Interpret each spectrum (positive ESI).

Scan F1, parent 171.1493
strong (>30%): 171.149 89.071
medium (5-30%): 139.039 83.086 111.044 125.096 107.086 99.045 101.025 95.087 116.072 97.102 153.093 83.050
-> C9H19N2O+; most likely C9H18N2O as [M+H]+. No structure assigned. RT = 3 s.
Candidates for C9H18N2O [M+H]+, with the chance of each: 3-Cyclohexyl-1,1-dimethylurea, CN(C)C(=O)NC1CCCCC1 24% | 1-Cyclohexyl-3-ethylurea, CCNC(=O)NC1CCCCC1 5% | none of these 71%
Assigned peaks: 171.149 = C9H19N2O+ precursor | 107.086 = C8H11+ loss of CH8N2O | 89.071 = C3H9N2O+ loss of C6H10 | 83.086 = C6H11+ loss of C3H8N2O

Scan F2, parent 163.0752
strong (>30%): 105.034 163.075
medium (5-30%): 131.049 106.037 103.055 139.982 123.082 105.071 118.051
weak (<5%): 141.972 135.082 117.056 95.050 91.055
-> C10H11O2+; most likely C10H10O2 as [M+H]+. No structure assigned. This scan alone may not settle the call. RT = 3 s.
Candidates for C10H10O2 [M+H]+, with the chance of each: Allyl benzoate, C=CCOC(=O)c1ccccc1 22% | Benzoylacetone, CC(=O)CC(=O)c1ccccc1 14% | Methylcinnamate, COC(=O)C=Cc1ccccc1 5% | none of these 59%
Assigned peaks: 163.075 = C10H11O2+ precursor | 131.049 = C9H7O+ loss of CH4O | 105.071 = C8H9+ loss of C2H2O2 | 105.034 = C7H5O+ loss of C3H6O | 103.055 = C8H7+ loss of C2H4O2

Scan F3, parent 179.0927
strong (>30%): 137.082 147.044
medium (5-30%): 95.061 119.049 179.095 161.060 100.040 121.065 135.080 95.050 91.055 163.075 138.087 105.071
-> Tentative composition C8H11N4O+. This scan alone may not settle the call. RT = 3 s.
Assigned peaks: 179.095 = C8H11N4O+ precursor | 137.082 = C6H9N4+ loss of C2H2O | 95.061 = C5H7N2+ loss of C3H4N2O | 95.050 = C6H7O+ loss of C2H4N4

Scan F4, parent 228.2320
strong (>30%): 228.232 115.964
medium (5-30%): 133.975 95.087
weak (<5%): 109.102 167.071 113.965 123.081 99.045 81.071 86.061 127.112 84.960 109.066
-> The ion is C14H30NO+. This scan alone may not settle the call. RT = 4 s

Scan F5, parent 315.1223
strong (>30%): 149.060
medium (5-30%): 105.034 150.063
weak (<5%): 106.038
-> Likely Diethylene glycol dibenzoate, O=C(OCCOCCOC(=O)c1ccccc1)c1ccccc1 or a close isomer (C18H18O5, [M+H]+). RT = 8 s.
Candidates for C18H18O5 [M+H]+, with the chance of each: Diethylene glycol dibenzoate, O=C(OCCOCCOC(=O)c1ccccc1)c1ccccc1 42% | none of these 58%
Assigned peaks: 149.060 = C9H9O2+ | 105.034 = C7H5O+

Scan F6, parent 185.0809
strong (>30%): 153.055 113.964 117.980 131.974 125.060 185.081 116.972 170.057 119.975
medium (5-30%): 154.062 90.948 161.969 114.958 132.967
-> C9H13O4+; most likely C9H12O4 as [M+H]+. No structure assigned. Much of the strong signal is not assigned to this ion. RT = 9 s

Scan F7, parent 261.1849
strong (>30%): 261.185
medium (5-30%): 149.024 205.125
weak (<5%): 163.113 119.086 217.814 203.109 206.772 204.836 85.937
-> Tentative composition C17H25O2+. This scan alone may not settle the call. RT = 9 s

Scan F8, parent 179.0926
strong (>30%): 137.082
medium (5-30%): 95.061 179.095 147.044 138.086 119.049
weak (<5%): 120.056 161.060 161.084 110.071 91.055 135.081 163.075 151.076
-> Tentative composition C8H11N4O+. RT = 10 s.
Assigned peaks: 179.095 = C8H11N4O+ precursor | 137.082 = C6H9N4+ loss of C2H2O | 95.061 = C5H7N2+ loss of C3H4N2O

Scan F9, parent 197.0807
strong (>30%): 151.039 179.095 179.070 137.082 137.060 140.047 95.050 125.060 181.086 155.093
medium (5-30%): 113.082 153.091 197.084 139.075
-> C10H13O4+; most likely C10H12O4 as [M+H]+. No structure assigned. RT = 10 s.
Assigned peaks: 179.070 = C10H11O3+ loss of H2O | 151.039 = C8H7O3+ loss of C2H6O | 140.047 = C7H8O3+• | 139.075 = C8H11O2+ loss of C2H2O2 | 137.060 = C8H9O2+ loss of C2H4O2 | 125.060 = C7H9O2+ loss of C3H4O2 | 95.050 = C6H7O+

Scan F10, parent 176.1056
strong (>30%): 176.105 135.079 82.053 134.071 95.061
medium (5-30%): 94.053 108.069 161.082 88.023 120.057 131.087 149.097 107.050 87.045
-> Low-mass fragments fit 134.071 C7H8N3+. No confident formula. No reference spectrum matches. RT = 11 s

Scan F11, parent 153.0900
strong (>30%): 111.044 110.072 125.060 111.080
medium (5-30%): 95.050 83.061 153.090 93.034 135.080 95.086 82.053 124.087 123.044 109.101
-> Tentative composition C9H13O2+. This scan alone may not settle the call. RT = 11 s.
Candidates for C9H12O2 [M+H]+, with the chance of each: 3,5-Dimethoxytoluene, COc1cc(C)cc(OC)c1 11% | Trimethylhydroquinone, Cc1cc(O)c(C)c(C)c1O 4% | 4-methyl-2-propylcyclopent-4-ene-1,3-dione, CCCC1C(=O)C=C(C)C1=O 4% | 1-(5-methoxycyclohexa-1,4-dien-1-yl)ethanone, COC1=CCC=C(C(C)=O)C1 3% | none of these 78%
Assigned peaks: 125.060 = C7H9O2+ loss of C2H4 | 123.044 = C7H7O2+ loss of C2H6 | 111.080 = C7H11O+ loss of C2H2O | 111.044 = C6H7O2+ loss of C3H6 | 109.101 = C8H13+ loss of CO2 | 95.086 = C7H11+ loss of C2H2O2 | 95.050 = C6H7O+ loss of C3H6O | 93.034 = C6H5O+ loss of C3H8O

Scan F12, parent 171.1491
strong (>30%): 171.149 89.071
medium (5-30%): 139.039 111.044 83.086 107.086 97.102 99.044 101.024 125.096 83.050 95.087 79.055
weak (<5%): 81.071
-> C9H19N2O+; most likely C9H18N2O as [M+H]+. No structure assigned. RT = 13 s.
Candidates for C9H18N2O [M+H]+, with the chance of each: 3-Cyclohexyl-1,1-dimethylurea, CN(C)C(=O)NC1CCCCC1 25% | 1-Cyclohexyl-3-ethylurea, CCNC(=O)NC1CCCCC1 5% | none of these 70%
Assigned peaks: 171.149 = C9H19N2O+ precursor | 107.086 = C8H11+ loss of CH8N2O | 97.102 = C7H13+ loss of C2H6N2O | 89.071 = C3H9N2O+ loss of C6H10 | 83.086 = C6H11+ loss of C3H8N2O | 83.050 = C5H7O+ loss of C4H12N2

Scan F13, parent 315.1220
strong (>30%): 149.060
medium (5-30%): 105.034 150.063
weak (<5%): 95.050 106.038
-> Likely Diethylene glycol dibenzoate, O=C(OCCOCCOC(=O)c1ccccc1)c1ccccc1 or a close isomer (C18H18O5, [M+H]+). RT = 13 s.
Candidates for C18H18O5 [M+H]+, with the chance of each: Diethylene glycol dibenzoate, O=C(OCCOCCOC(=O)c1ccccc1)c1ccccc1 42% | none of these 58%
Assigned peaks: 149.060 = C9H9O2+ | 105.034 = C7H5O+

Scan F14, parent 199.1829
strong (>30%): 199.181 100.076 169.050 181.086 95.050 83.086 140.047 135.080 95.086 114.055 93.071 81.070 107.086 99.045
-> Low-mass fragments fit 83.086 C6H11+, 81.070 C6H9+. No confident formula. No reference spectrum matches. RT = 15 s

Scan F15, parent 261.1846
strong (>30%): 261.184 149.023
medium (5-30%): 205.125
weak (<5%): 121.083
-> Tentative composition C17H25O2+. This scan alone may not settle the call. RT = 15 s

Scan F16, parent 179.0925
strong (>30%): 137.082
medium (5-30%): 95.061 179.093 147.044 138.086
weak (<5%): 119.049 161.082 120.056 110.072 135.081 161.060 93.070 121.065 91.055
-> Tentative composition C8H11N4O+. RT = 15 s.
Assigned peaks: 179.093 = C8H11N4O+ precursor | 161.082 = C8H9N4+ loss of H2O | 137.082 = C6H9N4+ loss of C2H2O | 95.061 = C5H7N2+ loss of C3H4N2O

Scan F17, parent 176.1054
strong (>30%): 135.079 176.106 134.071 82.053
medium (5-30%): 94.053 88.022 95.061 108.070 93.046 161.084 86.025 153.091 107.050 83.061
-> Low-mass fragments fit 134.071 C7H8N3+. No confident formula. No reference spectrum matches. RT = 16 s

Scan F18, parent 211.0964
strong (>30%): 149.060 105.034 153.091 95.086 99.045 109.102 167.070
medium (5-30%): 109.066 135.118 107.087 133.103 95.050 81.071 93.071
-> C11H15O4+; most likely C11H14O4 as [M+H]+. No structure assigned. RT = 17 s.
Candidates for C11H14O4 [M+H]+, with the chance of each: 2-(2-Hydroxyethoxy)ethyl benzoate, O=C(OCCOCCO)c1ccccc1 21% | COc1cc(=O)oc(C)c1C=CC(C)O 10% | 5-[(E)-but-1-enyl]-6-(hydroxymethyl)-4-methoxypyran-2-one, CCC=Cc1c(OC)cc(=O)oc1CO 3% | none of these 66%
Assigned peaks: 167.070 = C9H11O3+ loss of C2H4O | 149.060 = C9H9O2+ loss of C2H6O2 | 109.102 = C8H13+ | 105.034 = C7H5O+ | 99.045 = C5H7O2+ | 95.086 = C7H11+

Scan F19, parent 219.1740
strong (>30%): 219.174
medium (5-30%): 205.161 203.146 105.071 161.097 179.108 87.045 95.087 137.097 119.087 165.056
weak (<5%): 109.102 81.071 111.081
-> Tentative composition C15H23O+. RT = 19 s

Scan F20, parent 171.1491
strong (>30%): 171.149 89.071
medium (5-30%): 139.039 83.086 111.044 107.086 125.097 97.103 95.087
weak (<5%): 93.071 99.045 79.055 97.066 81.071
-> C9H19N2O+; most likely C9H18N2O as [M+H]+. No structure assigned. RT = 19 s.
Candidates for C9H18N2O [M+H]+, with the chance of each: 3-Cyclohexyl-1,1-dimethylurea, CN(C)C(=O)NC1CCCCC1 25% | 1-Cyclohexyl-3-ethylurea, CCNC(=O)NC1CCCCC1 5% | none of these 70%
Assigned peaks: 171.149 = C9H19N2O+ precursor | 107.086 = C8H11+ loss of CH8N2O | 89.071 = C3H9N2O+ loss of C6H10 | 83.086 = C6H11+ loss of C3H8N2O

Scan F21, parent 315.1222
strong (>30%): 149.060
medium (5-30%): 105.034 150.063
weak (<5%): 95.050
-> Likely Diethylene glycol dibenzoate, O=C(OCCOCCOC(=O)c1ccccc1)c1ccccc1 or a close isomer (C18H18O5, [M+H]+). RT = 19 s.
Candidates for C18H18O5 [M+H]+, with the chance of each: Diethylene glycol dibenzoate, O=C(OCCOCCOC(=O)c1ccccc1)c1ccccc1 42% | none of these 58%
Assigned peaks: 149.060 = C9H9O2+ | 105.034 = C7H5O+

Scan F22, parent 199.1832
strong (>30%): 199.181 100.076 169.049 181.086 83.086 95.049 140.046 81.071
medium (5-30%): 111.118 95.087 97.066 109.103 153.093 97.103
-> No confident formula. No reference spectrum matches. RT = 20 s

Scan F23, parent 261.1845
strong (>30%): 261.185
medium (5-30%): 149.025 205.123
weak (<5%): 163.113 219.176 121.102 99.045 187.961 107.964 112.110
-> Tentative composition C17H25O2+. This scan alone may not settle the call. RT = 20 s

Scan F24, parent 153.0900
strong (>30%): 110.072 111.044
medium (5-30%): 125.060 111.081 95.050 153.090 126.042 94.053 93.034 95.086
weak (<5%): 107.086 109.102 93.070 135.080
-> Tentative composition C9H13O2+. RT = 22 s

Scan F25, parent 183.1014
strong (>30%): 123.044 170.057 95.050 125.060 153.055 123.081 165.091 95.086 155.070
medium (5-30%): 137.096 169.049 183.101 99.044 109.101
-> C10H15O3+; most likely C10H14O3 as [M+H]+. No structure assigned. RT = 22 s.
Assigned peaks: 183.101 = C10H15O3+ precursor | 165.091 = C10H13O2+ loss of H2O | 155.070 = C8H11O3+ loss of C2H4 | 153.055 = C8H9O3+ loss of C2H6 | 137.096 = C9H13O+ loss of CH2O2 | 125.060 = C7H9O2+ loss of C3H6O | 123.044 = C7H7O2+ loss of C3H8O | 109.101 = C8H13+ loss of C2H2O3 | 99.044 = C5H7O2+ loss of C5H8O | 95.086 = C7H11+ loss of C3H4O3 | 95.050 = C6H7O+ loss of C4H8O2

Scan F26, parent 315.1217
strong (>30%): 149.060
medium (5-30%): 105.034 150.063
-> Likely Diethylene glycol dibenzoate, O=C(OCCOCCOC(=O)c1ccccc1)c1ccccc1 or a close isomer (C18H18O5, [M+H]+). RT = 24 s.
Candidates for C18H18O5 [M+H]+, with the chance of each: Diethylene glycol dibenzoate, O=C(OCCOCCOC(=O)c1ccccc1)c1ccccc1 42% | none of these 58%
Assigned peaks: 149.060 = C9H9O2+ | 105.034 = C7H5O+

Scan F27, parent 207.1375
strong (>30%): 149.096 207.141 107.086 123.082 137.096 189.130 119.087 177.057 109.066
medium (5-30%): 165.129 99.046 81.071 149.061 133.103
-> Low-mass fragments fit 107.086 C8H11+. No confident formula. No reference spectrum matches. RT = 25 s

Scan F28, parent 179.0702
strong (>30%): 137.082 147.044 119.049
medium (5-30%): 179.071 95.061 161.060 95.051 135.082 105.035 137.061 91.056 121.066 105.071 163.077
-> The ion is C10H11O3+. This scan alone may not settle the call. RT = 25 s

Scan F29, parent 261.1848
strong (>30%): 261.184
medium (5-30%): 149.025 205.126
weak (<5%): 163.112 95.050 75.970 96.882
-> Tentative composition C17H25O2+. This scan alone may not settle the call. RT = 26 s

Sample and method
Source given for the study: drinking fountain
Acquired on: Q Exactive
Preparation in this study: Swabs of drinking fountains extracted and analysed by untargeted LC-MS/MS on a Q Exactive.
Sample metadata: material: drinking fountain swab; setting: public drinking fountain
Study: Wide MS Course Human Habitat Group 5
